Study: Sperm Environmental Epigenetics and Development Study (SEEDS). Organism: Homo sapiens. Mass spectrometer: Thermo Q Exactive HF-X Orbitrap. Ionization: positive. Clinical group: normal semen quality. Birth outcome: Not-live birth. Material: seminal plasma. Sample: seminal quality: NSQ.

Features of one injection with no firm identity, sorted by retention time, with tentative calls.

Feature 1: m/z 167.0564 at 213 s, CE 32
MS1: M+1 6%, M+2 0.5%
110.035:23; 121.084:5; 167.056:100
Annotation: Likely 1-Methylxanthine, Cn1c(=O)[nH]c2nc[nH]c2c1=O (C6H6N4O2, [M+H]+). Likely class: Imidazopyrimidines.
Assigned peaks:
  167.056 C6H7N4O2+ precursor
  110.035 C4H4N3O+ loss of C2H3NO
Candidates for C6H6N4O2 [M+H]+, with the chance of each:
  1-Methylxanthine, Cn1c(=O)[nH]c2nc[nH]c2c1=O (87%)
  other (13%)

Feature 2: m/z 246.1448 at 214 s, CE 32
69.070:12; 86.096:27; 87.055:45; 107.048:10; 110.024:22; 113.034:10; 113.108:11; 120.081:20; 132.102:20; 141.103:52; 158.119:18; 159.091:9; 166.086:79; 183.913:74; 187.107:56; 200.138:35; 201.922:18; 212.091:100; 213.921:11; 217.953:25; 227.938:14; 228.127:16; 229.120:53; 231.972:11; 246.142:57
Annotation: Small ions: 141.103 C7H13N2O+, 132.102 C6H14NO2+, 120.081 C8H10N+, 113.034 C4H5N2O2+, 110.024 C5H4NO2+, 87.055 C3H7N2O+, 86.096 C5H12N+, 69.070 C5H9+. Formula: undetermined. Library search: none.

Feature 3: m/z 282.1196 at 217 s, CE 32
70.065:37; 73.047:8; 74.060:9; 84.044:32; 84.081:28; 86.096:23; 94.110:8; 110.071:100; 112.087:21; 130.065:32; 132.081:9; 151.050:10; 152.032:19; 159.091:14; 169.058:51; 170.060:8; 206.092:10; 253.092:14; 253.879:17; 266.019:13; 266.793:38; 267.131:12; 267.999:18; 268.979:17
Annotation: Ion formula probably C11H16N5O4+.
Assigned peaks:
  253.092 C10H13N4O4+ loss of CH3N
  206.092 C10H12N3O2+ loss of CH4N2O2
  159.091 C10H11N2+
  151.050 C7H7N2O2+
  132.081 C9H10N+
  130.065 C9H8N+
  112.087 C5H10N3+
  110.071 C5H8N3+
  86.096 C5H12N+
  84.081 C5H10N+
  84.044 C4H6NO+
  74.060 C3H8NO+
  70.065 C4H8N+

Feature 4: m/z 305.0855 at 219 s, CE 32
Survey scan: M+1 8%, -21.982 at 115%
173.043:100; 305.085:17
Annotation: Ion C11H14N4NaO5+, likely [M+Na]+ of C11H14N4O5; structure open. A better scan would help confirm this.
Assigned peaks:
  305.085 C11H14N4NaO5+ precursor
  173.043 C6H6N4NaO+

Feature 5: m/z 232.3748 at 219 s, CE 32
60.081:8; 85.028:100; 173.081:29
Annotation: Formula: undetermined. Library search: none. The spectrum may be mixed.

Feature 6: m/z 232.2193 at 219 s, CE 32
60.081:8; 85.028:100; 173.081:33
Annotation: Formula: undetermined. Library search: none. The spectrum may be mixed.

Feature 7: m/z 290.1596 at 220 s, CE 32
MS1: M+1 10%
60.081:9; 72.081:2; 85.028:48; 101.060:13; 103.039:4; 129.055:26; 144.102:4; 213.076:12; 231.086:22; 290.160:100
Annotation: A weak lead: CAR 6:1;O2, C13H23NO6, [M+H]+.
Assigned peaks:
  290.160 C13H24NO6+ precursor
  231.086 C10H15O6+ loss of C3H9N
  213.076 C10H13O5+ loss of C3H11NO
  144.102 C7H14NO2+
  129.055 C6H9O3+
  103.039 C4H7O3+
  101.060 C5H9O2+
  85.028 C4H5O2+
  72.081 C4H10N+
  60.081 C3H10N+

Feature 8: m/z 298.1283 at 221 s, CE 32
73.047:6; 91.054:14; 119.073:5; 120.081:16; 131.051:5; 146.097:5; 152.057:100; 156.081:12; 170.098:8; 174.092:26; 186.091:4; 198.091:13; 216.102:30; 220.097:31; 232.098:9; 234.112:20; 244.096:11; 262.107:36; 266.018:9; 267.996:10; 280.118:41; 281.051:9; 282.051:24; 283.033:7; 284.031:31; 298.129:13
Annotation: Ion C14H20NO6+, likely [M+H]+ of C14H19NO6; structure open. Likely class: Carboxylic acids and derivatives. The spectrum may be mixed.
Assigned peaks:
  298.129 C14H20NO6+ precursor
  280.118 C14H18NO5+ loss of H2O
  262.107 C14H16NO4+ loss of 2 H2O
  234.112 C13H16NO3+ loss of CH2O2 + H2O
  232.098 C13H14NO3+ loss of CH6O3
  220.097 C12H14NO3+ loss of C2H6O3
  216.102 C13H14NO2+ loss of CH6O4
  198.091 C13H12NO+
  186.091 C12H12NO+
  174.092 C11H12NO+
  156.081 C11H10N+
  146.097 C10H12N+
  120.081 C8H10N+
  91.054 C7H7+
Candidates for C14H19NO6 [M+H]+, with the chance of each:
  O=C(O)C(Cc1ccccc1)NCC(=O)C(O)C(O)CO (9%)
  O=CC(NC(Cc1ccccc1)C(=O)O)C(O)C(O)CO (in silico) (7%)
  other (84%)

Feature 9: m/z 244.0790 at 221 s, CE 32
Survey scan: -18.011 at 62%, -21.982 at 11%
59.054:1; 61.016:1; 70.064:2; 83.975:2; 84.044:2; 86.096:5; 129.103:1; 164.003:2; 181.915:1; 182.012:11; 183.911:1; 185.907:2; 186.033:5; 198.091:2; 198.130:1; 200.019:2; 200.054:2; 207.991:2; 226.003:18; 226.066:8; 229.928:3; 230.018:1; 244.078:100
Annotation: Ion formula C8H15NNaO6+; adduct and structure open. A better scan would help confirm this.

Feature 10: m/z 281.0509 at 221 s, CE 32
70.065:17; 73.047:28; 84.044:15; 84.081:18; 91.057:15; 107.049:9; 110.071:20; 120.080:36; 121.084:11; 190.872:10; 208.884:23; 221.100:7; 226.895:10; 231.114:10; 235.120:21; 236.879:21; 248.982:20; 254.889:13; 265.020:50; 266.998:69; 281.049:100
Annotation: Reads as siloxane background ion. The spectrum may be mixed.

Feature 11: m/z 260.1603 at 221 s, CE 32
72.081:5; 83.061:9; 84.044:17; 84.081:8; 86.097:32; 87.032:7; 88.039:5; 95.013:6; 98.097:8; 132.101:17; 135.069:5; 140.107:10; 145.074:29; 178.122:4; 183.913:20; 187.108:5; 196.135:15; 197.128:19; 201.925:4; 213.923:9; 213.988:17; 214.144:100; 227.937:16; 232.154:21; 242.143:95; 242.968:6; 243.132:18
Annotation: Ion C11H22N3O4+, likely [M+H]+ of C11H21N3O4; structure open. The spectrum may be mixed.

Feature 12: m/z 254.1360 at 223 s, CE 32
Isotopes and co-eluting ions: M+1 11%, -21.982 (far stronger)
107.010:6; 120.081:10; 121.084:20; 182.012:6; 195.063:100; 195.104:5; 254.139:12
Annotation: A weak lead: CAR 4:0, C11H21NO4, [M+Na]+. A better scan would help confirm this.
Assigned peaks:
  254.139 C11H21NNaO4+ precursor
  195.063 C8H12NaO4+ loss of C3H9N
  120.081 C8H10N+
  107.010 C4H4NaO2+

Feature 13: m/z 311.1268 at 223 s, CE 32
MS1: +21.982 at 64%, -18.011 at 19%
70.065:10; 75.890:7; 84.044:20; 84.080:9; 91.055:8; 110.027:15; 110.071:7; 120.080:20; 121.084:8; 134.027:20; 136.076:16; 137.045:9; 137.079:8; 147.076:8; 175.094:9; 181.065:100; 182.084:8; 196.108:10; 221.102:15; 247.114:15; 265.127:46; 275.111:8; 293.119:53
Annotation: Small ions: 147.076 C5H11N2O3+, 136.076 C8H10NO+, 110.071 C5H8N3+, 84.080 C5H10N+, 70.065 C4H8N+. Formula: undetermined. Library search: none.

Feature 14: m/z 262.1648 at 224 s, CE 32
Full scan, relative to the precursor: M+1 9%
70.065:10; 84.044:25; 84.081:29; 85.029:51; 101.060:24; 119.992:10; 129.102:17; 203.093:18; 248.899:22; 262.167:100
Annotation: Ranked ion formulas (unconfirmed): C12H24NO5+ (score 0.69, explains 54%). Assuming C12H24NO5+: peaks explained: 119.992 C2H2NO5+, 101.060 C5H9O2+, 85.029 C4H5O2+, 84.081 C5H10N+, 84.044 C4H6NO+, 70.065 C4H8N+. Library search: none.

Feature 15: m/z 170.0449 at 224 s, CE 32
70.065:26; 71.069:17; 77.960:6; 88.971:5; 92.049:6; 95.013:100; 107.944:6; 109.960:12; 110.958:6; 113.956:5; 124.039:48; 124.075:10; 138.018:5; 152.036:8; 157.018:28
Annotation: Tentatively N-(2-furoyl)glycine, O=C(O)CNC(=O)c1ccco1 (C7H7NO4, [M+H]+). The call may need more than this one scan. The spectrum may be mixed.
Assigned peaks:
  138.018 C6H4NO3+ loss of CH4O
  124.039 C6H6NO2+ loss of CH2O2
  95.013 C5H3O2+ loss of C2H5NO2
  92.049 C6H6N+ loss of CH2O4
  70.065 C4H8N+ loss of C3O4
Candidates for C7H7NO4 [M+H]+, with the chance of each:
  N-(2-furoyl)glycine, O=C(O)CNC(=O)c1ccco1 (69%)
  other (31%)

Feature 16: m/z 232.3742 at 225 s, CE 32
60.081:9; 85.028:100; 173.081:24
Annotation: Formula: undetermined. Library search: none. The spectrum may be mixed.

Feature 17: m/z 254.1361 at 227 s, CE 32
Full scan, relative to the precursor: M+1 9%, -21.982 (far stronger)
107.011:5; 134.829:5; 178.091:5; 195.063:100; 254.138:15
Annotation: A weak lead: CAR 4:0, C11H21NO4, [M+Na]+.
Assigned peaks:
  254.138 C11H21NNaO4+ precursor
  195.063 C8H12NaO4+ loss of C3H9N
  107.011 C4H4NaO2+

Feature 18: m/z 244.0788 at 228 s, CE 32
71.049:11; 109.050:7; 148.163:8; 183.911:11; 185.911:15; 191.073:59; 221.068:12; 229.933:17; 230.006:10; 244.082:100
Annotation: Small ions: 71.049 C4H7O+. Ranked ion formulas (unconfirmed): C14H14NOS+ (score 0.51, explains 32%). If right, neutral C14H13NOS, [M+H]+. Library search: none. The spectrum may be mixed.

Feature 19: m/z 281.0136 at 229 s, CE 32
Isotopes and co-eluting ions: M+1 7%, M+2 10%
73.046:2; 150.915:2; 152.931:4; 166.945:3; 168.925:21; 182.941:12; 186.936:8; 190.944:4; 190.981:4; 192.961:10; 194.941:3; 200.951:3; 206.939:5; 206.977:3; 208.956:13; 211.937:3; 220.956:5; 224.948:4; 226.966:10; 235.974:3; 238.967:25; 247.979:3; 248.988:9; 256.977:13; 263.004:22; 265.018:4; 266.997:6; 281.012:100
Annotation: Reads as inorganic or metal-containing ion.
